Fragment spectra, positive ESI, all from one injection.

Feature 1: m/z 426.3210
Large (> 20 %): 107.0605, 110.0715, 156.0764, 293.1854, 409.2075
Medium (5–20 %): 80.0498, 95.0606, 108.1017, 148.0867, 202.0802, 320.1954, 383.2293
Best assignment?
Tentatively cholic acid, CC(CCC(=O)O)C1CCC2C3C(O)CC4CC(O)CCC4(C)C3CC(O)C12C (C24H40O5, [M+NH4]+). Eluted at 2.3 min.

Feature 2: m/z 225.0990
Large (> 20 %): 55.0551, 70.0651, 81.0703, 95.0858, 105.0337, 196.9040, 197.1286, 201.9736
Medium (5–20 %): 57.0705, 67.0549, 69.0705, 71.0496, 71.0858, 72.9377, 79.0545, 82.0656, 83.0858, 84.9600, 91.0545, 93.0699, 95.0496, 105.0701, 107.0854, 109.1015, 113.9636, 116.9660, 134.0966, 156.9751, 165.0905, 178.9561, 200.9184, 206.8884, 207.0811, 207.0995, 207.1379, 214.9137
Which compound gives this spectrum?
Low-mass fragments fit 134.0966 C9H12N+, 109.1015 C8H13+, 105.0701 C8H9+, 95.0858 C7H11+, 93.0699 C7H9+, 91.0545 C7H7+, 83.0858 C6H11+, 82.0656 C5H8N+, 81.0703 C6H9+, 79.0545 C6H7+, 71.0858 C5H11+, 70.0651 C4H8N+, 69.0705 C5H9+, 67.0549 C5H7+, 57.0705 C4H9+, 55.0551 C4H7+. Eluted at 2.3 min.

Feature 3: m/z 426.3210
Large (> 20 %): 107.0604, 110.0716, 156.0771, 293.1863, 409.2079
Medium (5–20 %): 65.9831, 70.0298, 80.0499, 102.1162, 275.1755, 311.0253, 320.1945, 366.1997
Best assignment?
Tentatively cholic acid, CC(CCC(=O)O)C1CCC2C3C(O)CC4CC(O)CCC4(C)C3CC(O)C12C (C24H40O5, [M+NH4]+). Eluted at 2.3 min.
Possible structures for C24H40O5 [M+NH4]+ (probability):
- cholic acid, CC(CCC(=O)O)C1CCC2C3C(O)CC4CC(O)CCC4(C)C3CC(O)C12C 0.66
- not listed 0.34

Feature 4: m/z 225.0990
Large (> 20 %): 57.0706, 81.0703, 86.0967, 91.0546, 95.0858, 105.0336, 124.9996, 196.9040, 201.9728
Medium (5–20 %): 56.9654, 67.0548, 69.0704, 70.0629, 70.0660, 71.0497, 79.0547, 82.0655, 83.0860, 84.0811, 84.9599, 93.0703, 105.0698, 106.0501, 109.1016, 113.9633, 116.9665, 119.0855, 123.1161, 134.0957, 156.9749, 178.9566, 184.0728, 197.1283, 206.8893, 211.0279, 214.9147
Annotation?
Low-mass fragments fit 109.1016 C8H13+, 106.0501 C3H8NO3+, 95.0858 C7H11+, 93.0703 C7H9+, 91.0546 C7H7+, 86.0967 C5H12N+, 84.0811 C5H10N+, 83.0860 C6H11+, 82.0655 C5H8N+, 81.0703 C6H9+, 79.0547 C6H7+, 70.0660 C4H8N+, 69.0704 C5H9+, 67.0548 C5H7+, 57.0706 C4H9+. Eluted at 2.3 min.

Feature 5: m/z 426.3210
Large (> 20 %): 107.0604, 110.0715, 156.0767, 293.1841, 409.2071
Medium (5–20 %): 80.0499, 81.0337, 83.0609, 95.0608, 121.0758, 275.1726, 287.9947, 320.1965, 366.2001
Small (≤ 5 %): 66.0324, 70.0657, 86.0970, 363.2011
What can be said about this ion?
Tentatively cholic acid, CC(CCC(=O)O)C1CCC2C3C(O)CC4CC(O)CCC4(C)C3CC(O)C12C (C24H40O5, [M+NH4]+). Eluted at 2.3 min.

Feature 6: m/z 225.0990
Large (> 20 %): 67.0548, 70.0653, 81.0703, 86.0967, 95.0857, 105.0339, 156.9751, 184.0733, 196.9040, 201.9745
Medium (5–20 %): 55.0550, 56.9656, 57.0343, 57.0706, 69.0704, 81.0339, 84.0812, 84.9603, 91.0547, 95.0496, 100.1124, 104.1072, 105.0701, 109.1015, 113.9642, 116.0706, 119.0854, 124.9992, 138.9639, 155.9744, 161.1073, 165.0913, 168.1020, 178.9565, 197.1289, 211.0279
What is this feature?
Low-mass fragments fit 116.0706 C5H10NO2+, 109.1015 C8H13+, 105.0701 C8H9+, 104.1072 C5H14NO+, 100.1124 C6H14N+, 95.0857 C7H11+, 91.0547 C7H7+, 86.0967 C5H12N+, 84.0812 C5H10N+, 81.0703 C6H9+, 70.0653 C4H8N+, 69.0704 C5H9+, 67.0548 C5H7+, 57.0706 C4H9+, 57.0343 C3H5O+, 55.0550 C4H7+. Eluted at 2.4 min.

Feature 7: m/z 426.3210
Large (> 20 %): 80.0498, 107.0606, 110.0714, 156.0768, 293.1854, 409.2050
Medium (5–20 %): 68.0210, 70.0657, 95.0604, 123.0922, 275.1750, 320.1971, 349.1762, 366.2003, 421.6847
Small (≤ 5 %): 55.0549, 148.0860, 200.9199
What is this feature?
Tentative composition C24H44NO5+. Eluted at 2.4 min.

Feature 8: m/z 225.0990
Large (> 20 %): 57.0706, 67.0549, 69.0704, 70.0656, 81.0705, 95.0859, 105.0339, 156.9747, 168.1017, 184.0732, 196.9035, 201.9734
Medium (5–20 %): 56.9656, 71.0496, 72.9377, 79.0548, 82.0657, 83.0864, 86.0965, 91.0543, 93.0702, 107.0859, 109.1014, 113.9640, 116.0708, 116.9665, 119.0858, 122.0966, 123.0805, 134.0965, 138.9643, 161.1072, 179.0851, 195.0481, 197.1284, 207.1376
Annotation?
Low-mass fragments fit 134.0965 C9H12N+, 122.0966 C8H12N+, 119.0858 C9H11+, 116.0708 C5H10NO2+, 109.1014 C8H13+, 107.0859 C8H11+, 95.0859 C7H11+, 93.0702 C7H9+, 91.0543 C7H7+, 86.0965 C5H12N+, 83.0864 C6H11+, 82.0657 C5H8N+, 81.0705 C6H9+, 79.0548 C6H7+, 70.0656 C4H8N+, 69.0704 C5H9+, 67.0549 C5H7+, 57.0706 C4H9+. Eluted at 2.4 min.

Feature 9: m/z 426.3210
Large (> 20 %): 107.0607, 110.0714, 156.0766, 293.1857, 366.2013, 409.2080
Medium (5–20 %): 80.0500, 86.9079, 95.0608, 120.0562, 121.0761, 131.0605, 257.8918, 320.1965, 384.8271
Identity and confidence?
Tentatively cholic acid, CC(CCC(=O)O)C1CCC2C3C(O)CC4CC(O)CCC4(C)C3CC(O)C12C (C24H40O5, [M+NH4]+). Eluted at 2.4 min.

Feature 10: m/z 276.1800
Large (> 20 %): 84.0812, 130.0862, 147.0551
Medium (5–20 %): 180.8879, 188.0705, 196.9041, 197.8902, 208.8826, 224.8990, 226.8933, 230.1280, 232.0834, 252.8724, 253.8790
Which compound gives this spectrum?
Reads as inorganic or metal-containing ion. This scan alone may not settle the call. Eluted at 2.4 min.

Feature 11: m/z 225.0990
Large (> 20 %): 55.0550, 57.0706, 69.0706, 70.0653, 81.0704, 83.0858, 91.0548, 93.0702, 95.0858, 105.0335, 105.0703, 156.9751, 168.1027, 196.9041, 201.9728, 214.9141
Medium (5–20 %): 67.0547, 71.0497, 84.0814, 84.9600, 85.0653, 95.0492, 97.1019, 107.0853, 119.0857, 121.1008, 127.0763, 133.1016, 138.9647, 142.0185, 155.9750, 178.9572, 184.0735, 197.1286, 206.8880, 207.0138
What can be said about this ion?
Losses from the precursor: C2H8NO4P to 84.0814. Low-mass fragments fit 133.1016 C10H13+, 119.0857 C9H11+, 105.0703 C8H9+, 95.0858 C7H11+, 93.0702 C7H9+, 91.0548 C7H7+, 84.0814 C5H10N+, 83.0858 C6H11+, 81.0704 C6H9+, 70.0653 C4H8N+, 69.0706 C5H9+, 67.0547 C5H7+, 57.0706 C4H9+, 55.0550 C4H7+. Eluted at 2.4 min.

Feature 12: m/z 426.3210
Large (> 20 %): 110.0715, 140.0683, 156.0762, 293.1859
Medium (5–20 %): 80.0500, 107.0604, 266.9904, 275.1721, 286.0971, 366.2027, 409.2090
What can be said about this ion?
Tentatively cholic acid, CC(CCC(=O)O)C1CCC2C3C(O)CC4CC(O)CCC4(C)C3CC(O)C12C (C24H40O5, [M+NH4]+). Eluted at 2.4 min.

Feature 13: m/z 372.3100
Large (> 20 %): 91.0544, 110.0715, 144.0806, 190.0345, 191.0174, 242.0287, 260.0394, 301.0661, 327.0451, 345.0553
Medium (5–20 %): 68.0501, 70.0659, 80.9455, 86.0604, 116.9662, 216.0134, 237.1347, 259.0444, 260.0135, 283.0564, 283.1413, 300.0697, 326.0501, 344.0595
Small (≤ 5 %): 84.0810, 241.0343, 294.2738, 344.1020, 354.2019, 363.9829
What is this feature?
Low-mass fragments fit 91.0544 C7H7+, 86.0604 C4H8NO+, 70.0659 C4H8N+, 68.0501 C4H6N+. Eluted at 2.4 min.

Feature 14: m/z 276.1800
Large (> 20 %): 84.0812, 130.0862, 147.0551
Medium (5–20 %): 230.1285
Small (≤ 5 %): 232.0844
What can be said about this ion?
Reads as inorganic or metal-containing ion. This scan alone may not settle the call. Eluted at 2.4 min.

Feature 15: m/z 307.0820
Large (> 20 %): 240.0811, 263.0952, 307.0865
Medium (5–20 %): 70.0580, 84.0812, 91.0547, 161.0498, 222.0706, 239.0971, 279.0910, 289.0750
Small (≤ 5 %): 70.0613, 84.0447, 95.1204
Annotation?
Low-mass fragments fit 91.0547 C7H7+, 84.0812 C5H10N+, 84.0447 C4H6NO+. Eluted at 2.4 min.

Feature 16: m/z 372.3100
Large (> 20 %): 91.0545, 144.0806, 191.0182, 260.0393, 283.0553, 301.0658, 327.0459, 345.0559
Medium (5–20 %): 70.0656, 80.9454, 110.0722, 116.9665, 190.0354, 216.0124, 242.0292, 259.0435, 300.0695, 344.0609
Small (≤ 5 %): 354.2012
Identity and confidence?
Low-mass fragments fit 91.0545 C7H7+, 70.0656 C4H8N+. Eluted at 2.4 min.

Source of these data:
Instrument: Q Exactive
Run type: blank
Method: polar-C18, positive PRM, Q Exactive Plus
Title: Massive UTEP BB Pos PRM 04192019
MassIVE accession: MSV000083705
